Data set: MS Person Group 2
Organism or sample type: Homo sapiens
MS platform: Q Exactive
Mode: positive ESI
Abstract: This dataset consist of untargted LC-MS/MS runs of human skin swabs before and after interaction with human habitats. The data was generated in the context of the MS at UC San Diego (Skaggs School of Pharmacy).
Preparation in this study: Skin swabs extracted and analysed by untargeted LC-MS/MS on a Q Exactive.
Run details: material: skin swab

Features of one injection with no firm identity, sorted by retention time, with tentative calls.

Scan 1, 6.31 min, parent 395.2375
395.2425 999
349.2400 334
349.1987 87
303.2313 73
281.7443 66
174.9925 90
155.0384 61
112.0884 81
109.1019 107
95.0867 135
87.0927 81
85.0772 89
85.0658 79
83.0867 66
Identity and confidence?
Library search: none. No confident formula. Low-mass fragments fit 109.1019 C8H13+, 87.0927 C4H11N2+.

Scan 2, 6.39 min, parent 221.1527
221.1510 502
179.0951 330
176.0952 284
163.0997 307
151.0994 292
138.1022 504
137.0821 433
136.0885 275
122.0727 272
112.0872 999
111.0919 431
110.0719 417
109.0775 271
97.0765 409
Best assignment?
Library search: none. No confident formula. Mass differences fit C2H7N to 176.0952. Low-mass fragments fit 112.0872 C5H10N3+.

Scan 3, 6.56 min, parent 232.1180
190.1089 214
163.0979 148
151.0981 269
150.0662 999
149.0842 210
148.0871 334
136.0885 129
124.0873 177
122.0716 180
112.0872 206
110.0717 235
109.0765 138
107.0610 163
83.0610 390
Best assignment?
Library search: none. No confident formula. Mass differences fit C2H2O to 190.1089. Low-mass fragments fit 151.0981 C7H11N4+, 148.0871 C8H10N3+, 124.0873 C6H10N3+, 122.0716 C6H8N3+, 112.0872 C5H10N3+, 110.0717 C5H8N3+, 109.0765 C6H9N2+, 107.0610 C6H7N2+, 83.0610 C4H7N2+.

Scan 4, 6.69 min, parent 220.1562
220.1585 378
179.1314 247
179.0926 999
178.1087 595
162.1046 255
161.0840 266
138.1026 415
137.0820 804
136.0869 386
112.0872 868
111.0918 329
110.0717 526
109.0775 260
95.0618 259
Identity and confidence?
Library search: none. No confident formula. Mass differences fit C3H6 to 178.1087, C3H9N to 161.0840. Low-mass fragments fit 138.1026 C7H12N3+, 136.0869 C7H10N3+, 112.0872 C5H10N3+, 111.0918 C6H11N2+, 110.0717 C5H8N3+.

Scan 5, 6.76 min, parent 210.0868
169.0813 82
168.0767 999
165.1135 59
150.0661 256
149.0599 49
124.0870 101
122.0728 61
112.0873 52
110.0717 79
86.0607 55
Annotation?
Tentative composition C9H12N3O3+. Confidence 0.85.
Peak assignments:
- 168.0767: C7H10N3O2+
- 150.0661: C7H8N3O+
- 124.0870: C6H10N3+
- 112.0873: C5H10N3+
- 110.0717: C5H8N3+
- 86.0607: C4H8NO+

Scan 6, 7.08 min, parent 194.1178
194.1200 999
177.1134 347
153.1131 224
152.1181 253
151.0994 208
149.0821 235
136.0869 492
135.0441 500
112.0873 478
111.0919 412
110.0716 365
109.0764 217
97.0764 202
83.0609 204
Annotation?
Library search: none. No confident formula. Mass differences fit C3H9N to 135.0441. Low-mass fragments fit 152.1181 C8H14N3+, 136.0869 C7H10N3+.

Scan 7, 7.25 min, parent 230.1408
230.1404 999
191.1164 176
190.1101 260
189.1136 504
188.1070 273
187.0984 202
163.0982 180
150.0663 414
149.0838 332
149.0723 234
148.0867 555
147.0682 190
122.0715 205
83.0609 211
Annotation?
Tentative composition C12H16N5+. This ion alone may not settle the call. Confidence 0.72.
Peak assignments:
- 230.1404: C12H16N5+ precursor
- 191.1164: C9H13N5+•
- 190.1101: C9H12N5+
- 189.1136: C10H13N4+
- 188.1070: C10H12N4+•
- 187.0984: C10H11N4+
- 163.0982: C8H11N4+
- 148.0867: C8H10N3+
- 122.0715: C6H8N3+
- 83.0609: C4H7N2+

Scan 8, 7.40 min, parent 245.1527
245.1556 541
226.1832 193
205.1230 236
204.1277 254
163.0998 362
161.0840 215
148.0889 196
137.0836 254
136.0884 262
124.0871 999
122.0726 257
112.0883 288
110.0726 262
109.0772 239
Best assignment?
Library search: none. No confident formula. Low-mass fragments fit 124.0871 C6H10N3+.

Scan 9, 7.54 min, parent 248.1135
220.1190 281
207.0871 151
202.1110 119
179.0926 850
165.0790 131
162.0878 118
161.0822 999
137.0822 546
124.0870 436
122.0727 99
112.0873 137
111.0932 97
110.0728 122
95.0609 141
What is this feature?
Tentative composition C11H14N5O2+. Confidence 0.61.
Peak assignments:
- 220.1190: C10H14N5O+
- 179.0926: C8H11N4O+
- 165.0790: C9H11NO2+•
- 161.0822: C8H9N4+
- 137.0822: C6H9N4+
- 124.0870: C6H10N3+
- 112.0873: C5H10N3+
- 95.0609: C5H7N2+

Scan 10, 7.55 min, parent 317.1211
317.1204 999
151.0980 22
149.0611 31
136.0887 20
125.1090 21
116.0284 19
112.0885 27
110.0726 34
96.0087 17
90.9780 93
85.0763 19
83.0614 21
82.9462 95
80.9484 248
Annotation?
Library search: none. No confident formula. Low-mass fragments fit 96.0087 C4H2NO2+, 85.0763 C4H9N2+.

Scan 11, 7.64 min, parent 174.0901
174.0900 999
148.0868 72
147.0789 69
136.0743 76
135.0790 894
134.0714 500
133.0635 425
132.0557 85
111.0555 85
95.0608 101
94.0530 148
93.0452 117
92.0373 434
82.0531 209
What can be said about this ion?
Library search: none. No confident formula. Low-mass fragments fit 134.0714 C7H8N3+, 132.0557 C7H6N3+.

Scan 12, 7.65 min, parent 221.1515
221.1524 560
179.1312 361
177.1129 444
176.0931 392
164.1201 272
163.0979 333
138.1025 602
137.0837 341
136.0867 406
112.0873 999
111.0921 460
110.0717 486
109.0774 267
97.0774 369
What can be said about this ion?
Tentative composition C10H17N6+. The call may need more than this one scan.

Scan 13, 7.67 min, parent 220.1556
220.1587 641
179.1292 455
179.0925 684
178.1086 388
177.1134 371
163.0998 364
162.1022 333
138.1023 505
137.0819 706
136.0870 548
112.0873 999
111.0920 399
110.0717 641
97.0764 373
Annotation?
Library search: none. No confident formula. Mass differences fit C3H6 to 178.1086. Low-mass fragments fit 138.1023 C7H12N3+, 136.0870 C7H10N3+, 112.0873 C5H10N3+, 111.0920 C6H11N2+, 110.0717 C5H8N3+, 97.0764 C5H9N2+.

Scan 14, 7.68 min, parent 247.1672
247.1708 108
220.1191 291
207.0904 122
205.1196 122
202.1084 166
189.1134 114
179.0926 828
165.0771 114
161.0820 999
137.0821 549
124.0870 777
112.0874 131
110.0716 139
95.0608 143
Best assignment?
Tentative composition C12H19N6+. The call may need more than this one scan. Confidence 0.64.
Peak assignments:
- 205.1196: C9H13N6+
- 202.1084: C10H12N5+
- 189.1134: C10H13N4+
- 161.0820: C8H9N4+
- 137.0821: C6H9N4+
- 124.0870: C6H10N3+
- 112.0874: C5H10N3+
- 110.0716: C5H8N3+
- 95.0608: C5H7N2+

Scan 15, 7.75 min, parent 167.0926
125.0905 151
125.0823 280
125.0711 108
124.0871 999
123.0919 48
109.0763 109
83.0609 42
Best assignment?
Likely formula C7H10N4O ([M+H]+, ion C7H11N4O+). Confidence 0.89.
Peak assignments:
- 125.0823: C5H9N4+
- 125.0711: C6H9N2O+
- 124.0871: C6H10N3+
- 109.0763: C6H9N2+
- 83.0609: C4H7N2+
Candidates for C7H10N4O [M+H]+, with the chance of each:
- N-(2-amino-6-methylpyrimidin-4-yl)acetamide, CC(=O)Nc1cc(C)nc(N)n1 0.06
- CC(=O)Nc1nnc(C)c(C)n1 (in silico) 0.05
- none of these 0.89
